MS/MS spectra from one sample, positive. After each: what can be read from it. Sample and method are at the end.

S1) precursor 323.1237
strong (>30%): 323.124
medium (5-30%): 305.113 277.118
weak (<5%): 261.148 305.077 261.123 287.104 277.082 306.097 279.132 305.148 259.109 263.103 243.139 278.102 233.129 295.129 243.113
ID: Composition C15H19N2O6+; not identified further. RT = 1.4 min

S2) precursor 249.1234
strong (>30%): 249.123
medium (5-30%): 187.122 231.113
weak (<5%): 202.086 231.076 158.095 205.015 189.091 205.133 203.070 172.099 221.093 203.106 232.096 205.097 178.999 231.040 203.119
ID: C13H17N2O3+; most likely C13H16N2O3 as [M+H]+. No structure assigned. (p = 0.72). RT = 1.4 min

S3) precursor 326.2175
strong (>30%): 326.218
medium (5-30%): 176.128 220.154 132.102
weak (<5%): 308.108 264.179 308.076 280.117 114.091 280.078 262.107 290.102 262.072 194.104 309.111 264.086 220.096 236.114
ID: Formula candidates: C14H32NO7+ (47% of fragment height). Fragments with one fitting formula: 132.102 C6H14NO2+, 114.091 C6H12NO+. RT = 1.5 min

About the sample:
Source given for the study: environmental samples
Mass spectrometer: LTQ Orbitrap Elite
Material: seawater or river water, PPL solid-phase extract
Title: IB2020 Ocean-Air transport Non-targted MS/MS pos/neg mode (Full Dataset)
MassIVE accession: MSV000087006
